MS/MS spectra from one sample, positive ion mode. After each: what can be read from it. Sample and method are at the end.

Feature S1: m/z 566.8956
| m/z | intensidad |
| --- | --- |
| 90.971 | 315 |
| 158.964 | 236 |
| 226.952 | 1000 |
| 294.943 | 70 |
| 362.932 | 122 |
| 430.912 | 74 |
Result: Reads as inorganic or metal-containing ion. Retention time: 600 s.

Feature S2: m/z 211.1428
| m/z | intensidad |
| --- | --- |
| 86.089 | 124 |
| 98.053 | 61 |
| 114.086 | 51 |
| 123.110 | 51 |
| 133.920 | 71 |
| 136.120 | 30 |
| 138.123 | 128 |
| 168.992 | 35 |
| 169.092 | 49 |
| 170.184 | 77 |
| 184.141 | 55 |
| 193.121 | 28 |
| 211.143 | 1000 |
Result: Tentative composition C11H19N2O2+. This scan alone may not settle the call. Retention time: 459 s.

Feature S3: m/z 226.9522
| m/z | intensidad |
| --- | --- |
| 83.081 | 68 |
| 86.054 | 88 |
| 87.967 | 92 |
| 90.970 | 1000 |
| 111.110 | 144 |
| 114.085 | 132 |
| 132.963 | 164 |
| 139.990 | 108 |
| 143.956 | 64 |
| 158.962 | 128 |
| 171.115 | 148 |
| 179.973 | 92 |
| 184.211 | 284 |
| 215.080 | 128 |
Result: Probably not a sample metabolite as such: salt cluster ion, C3H3O6Na4+. This scan alone may not settle the call. Retention time: 592 s.

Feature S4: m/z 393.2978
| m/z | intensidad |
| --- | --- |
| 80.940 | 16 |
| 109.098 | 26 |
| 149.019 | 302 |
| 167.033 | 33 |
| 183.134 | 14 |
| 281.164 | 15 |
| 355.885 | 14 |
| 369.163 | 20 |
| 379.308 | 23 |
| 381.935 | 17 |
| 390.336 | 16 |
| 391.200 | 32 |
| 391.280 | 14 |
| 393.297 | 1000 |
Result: Tentative composition C22H42NaO4+. This scan alone may not settle the call. Retention time: 455 s.

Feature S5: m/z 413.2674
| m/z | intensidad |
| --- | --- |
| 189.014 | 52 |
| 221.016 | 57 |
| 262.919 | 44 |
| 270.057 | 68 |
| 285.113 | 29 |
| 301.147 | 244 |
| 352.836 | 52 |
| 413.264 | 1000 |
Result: Tentative composition C24H38NaO4+. Retention time: 456 s.

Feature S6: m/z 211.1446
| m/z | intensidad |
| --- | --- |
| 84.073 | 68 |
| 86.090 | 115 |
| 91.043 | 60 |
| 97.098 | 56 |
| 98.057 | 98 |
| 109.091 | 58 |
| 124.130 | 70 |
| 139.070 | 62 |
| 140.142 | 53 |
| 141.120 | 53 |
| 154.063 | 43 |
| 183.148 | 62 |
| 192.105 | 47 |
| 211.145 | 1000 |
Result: The ion is C11H19N2O2+. This scan alone may not settle the call. Retention time: 554 s.

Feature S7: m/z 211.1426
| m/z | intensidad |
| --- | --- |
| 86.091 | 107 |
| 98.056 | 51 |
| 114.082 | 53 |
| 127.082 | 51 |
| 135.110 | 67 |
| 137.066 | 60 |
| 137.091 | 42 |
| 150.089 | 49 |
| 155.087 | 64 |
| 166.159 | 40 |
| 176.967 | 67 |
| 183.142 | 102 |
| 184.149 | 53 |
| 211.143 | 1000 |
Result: The ion is C11H19N2O2+. This scan alone may not settle the call. Retention time: 491 s.

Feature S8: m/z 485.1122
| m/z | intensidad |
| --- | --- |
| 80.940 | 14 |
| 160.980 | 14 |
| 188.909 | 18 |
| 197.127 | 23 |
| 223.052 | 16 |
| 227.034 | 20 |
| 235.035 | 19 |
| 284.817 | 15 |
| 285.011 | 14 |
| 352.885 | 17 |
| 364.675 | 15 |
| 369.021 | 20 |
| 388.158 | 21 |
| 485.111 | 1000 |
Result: Tentative composition C23H21F3N2NaO3S+. Another ion of the same compound would help confirm this. Retention time: 357 s.
Peaks:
- 369.021: C20H8F3O2S+
- 485.111: C23H21F3N2NaO3S+ precursor

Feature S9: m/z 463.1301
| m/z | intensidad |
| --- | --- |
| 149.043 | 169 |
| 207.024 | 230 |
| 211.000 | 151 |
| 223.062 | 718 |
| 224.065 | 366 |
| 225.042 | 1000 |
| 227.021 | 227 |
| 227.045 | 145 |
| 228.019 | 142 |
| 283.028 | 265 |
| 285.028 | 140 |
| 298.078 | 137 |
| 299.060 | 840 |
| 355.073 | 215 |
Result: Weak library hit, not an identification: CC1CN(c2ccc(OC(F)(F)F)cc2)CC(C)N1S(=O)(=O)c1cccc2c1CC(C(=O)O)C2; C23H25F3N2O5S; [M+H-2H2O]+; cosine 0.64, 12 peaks. Retention time: 357 s.

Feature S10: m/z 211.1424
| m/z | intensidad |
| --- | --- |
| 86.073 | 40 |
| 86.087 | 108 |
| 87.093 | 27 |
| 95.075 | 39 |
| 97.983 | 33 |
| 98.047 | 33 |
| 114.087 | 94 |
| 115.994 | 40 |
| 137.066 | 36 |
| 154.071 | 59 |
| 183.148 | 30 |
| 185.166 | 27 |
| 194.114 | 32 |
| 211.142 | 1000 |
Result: The ion is C11H19N2O2+. This scan alone may not settle the call. Retention time: 319 s.

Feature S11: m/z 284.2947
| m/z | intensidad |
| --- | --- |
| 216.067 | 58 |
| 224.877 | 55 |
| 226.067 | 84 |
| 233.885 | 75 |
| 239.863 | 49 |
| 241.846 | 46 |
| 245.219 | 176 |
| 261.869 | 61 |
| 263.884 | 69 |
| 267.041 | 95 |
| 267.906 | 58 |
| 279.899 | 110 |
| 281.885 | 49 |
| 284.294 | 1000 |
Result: Tentative composition C18H38NO+. Retention time: 419 s.

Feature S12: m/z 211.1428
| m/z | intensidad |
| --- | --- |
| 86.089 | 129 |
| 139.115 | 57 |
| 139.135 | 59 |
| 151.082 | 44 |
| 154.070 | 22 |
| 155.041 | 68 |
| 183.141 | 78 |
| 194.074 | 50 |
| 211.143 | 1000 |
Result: The ion is C11H19N2O2+. This scan alone may not settle the call. Retention time: 524 s.

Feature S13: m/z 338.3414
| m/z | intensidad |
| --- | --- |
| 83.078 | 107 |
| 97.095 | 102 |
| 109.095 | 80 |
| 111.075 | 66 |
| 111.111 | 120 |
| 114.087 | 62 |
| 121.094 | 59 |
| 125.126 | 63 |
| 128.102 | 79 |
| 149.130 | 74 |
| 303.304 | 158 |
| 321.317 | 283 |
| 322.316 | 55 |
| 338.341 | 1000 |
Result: The ion is C22H44NO+. Retention time: 466 s.

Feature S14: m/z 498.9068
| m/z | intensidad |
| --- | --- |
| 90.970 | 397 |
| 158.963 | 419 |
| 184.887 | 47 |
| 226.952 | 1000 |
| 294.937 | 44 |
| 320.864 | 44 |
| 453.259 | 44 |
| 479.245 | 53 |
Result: Reads as inorganic or metal-containing ion. Retention time: 600 s.

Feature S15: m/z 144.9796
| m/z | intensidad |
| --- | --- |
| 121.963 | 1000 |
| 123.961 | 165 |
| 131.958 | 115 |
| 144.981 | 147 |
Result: Reads as inorganic or metal-containing ion. Retention time: 566 s.

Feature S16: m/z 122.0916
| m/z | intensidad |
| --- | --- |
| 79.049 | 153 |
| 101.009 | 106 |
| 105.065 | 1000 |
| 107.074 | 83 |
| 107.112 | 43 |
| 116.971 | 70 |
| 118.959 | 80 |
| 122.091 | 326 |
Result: Mass differences fit NH3 to 105.065. Tentative formulas, best first: C3H12N3O2+ 0.89. Top candidate: [M+H]+ of C3H11N3O2. Retention time: 463 s.

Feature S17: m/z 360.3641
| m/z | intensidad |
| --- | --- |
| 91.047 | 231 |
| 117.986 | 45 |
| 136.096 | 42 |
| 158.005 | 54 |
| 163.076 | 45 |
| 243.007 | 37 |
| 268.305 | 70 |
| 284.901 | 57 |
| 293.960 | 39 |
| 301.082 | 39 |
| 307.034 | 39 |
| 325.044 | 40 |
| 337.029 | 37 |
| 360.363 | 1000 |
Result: Tentative composition C25H46N+. This scan alone may not settle the call. Retention time: 331 s.

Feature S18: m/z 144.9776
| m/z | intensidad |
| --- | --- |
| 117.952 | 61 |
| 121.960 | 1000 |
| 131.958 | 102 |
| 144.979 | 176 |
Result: Reads as inorganic or metal-containing ion. This scan alone may not settle the call. Retention time: 503 s.

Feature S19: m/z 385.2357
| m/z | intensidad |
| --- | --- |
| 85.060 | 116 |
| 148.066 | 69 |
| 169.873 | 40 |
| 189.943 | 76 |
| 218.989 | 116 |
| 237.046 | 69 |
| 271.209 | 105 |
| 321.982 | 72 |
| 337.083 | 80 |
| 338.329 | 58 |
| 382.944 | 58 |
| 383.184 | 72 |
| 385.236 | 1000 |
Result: Tentative composition C22H34NaO4+. This scan alone may not settle the call. Retention time: 422 s.

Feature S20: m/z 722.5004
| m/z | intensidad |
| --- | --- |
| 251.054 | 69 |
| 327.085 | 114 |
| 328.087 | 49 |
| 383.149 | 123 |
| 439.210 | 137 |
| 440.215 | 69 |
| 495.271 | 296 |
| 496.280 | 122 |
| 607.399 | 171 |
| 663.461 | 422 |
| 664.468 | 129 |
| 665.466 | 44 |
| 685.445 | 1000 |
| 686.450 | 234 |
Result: Tentative formulas, best first: C44H68NO7+ 0.31. Retention time: 573 s.

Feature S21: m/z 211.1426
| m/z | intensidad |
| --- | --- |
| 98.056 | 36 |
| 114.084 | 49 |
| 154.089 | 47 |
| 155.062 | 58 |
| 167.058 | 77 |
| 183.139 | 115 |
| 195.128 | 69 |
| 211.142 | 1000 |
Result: Tentative composition C11H19N2O2+. This scan alone may not settle the call. Retention time: 395 s.

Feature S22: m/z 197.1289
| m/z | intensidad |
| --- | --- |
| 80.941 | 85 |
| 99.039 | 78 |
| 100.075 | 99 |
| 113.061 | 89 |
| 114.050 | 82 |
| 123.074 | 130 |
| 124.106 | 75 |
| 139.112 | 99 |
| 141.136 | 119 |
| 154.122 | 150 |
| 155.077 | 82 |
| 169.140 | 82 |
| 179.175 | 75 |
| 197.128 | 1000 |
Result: Tentative composition C10H17N2O2+. This scan alone may not settle the call. Retention time: 549 s.

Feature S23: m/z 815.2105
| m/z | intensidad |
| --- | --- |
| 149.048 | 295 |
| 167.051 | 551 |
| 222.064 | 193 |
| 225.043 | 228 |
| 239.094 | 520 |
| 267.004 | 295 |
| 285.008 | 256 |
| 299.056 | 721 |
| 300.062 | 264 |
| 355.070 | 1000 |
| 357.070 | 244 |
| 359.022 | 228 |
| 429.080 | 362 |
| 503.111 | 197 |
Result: Reads as siloxane background ion. This scan alone may not settle the call. Retention time: 532 s.

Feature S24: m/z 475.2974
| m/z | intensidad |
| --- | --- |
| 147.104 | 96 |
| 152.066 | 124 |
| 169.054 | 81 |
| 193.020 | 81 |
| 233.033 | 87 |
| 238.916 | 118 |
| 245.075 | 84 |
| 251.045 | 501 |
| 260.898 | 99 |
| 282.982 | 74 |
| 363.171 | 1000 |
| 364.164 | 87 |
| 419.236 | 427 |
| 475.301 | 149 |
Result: Tentative composition C28H44O4P+. Class: Organic phosphoric acids and derivatives. Retention time: 392 s.
Chance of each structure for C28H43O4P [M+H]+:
- 34% CC(C)(C)CC(C)(C)c1ccc(OP(=O)(O)Oc2ccc(C(C)(C)CC(C)(C)C)cc2)cc1
- 7% bis(4-octylphenyl) hydrogen phosphate, CCCCCCCCc1ccc(OP(=O)(O)Oc2ccc(CCCCCCCC)cc2)cc1
- 59% other
Peaks:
- 251.045: C12H12O4P+
- 363.171: C20H28O4P+
- 419.236: C24H36O4P+ (C4H8 lost)
- 475.301: C28H44O4P+ precursor

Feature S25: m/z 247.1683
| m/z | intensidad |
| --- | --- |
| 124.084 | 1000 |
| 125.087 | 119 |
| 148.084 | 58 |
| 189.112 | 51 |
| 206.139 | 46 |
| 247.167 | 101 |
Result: Tentative composition C12H19N6+. This scan alone may not settle the call. Some main peaks are unassigned, so the spectrum may be mixed. Retention time: 600 s.

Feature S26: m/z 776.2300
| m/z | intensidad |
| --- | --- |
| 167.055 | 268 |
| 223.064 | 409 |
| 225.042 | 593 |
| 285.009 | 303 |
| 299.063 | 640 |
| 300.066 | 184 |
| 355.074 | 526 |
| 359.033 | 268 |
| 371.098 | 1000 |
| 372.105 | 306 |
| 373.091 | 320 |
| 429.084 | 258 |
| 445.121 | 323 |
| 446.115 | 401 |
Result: Reads as siloxane background ion. Retention time: 505 s.

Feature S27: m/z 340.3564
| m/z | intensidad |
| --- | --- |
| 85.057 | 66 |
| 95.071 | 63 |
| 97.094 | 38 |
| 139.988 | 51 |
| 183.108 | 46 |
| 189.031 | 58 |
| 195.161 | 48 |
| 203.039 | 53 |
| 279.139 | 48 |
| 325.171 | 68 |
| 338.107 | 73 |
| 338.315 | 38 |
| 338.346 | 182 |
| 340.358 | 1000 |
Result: Tentative composition C22H46NO+. This scan alone may not settle the call. Retention time: 506 s.

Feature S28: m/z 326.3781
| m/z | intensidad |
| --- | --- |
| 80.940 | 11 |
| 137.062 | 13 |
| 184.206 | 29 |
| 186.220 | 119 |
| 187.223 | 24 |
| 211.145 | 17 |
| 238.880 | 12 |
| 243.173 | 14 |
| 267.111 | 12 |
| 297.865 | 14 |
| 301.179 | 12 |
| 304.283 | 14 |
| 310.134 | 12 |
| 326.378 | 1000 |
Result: Tentatively Didecyl-dimethylammonium, CCCCCCCCCC[N+](C)(C)CCCCCCCCCC or a related isomer (C22H48N, [M]+). Class: Organonitrogen compounds. Retention time: 312 s.
Chance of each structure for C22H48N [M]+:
- 62% Didecyl-dimethylammonium, CCCCCCCCCC[N+](C)(C)CCCCCCCCCC
- 38% other
Peaks:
- 184.206: C12H26N+
- 186.220: C12H28N+
- 326.378: C22H48N+ precursor

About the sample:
MS platform: maXis
Method: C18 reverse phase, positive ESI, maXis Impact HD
Run type: blank
Title: HMP cultures full set
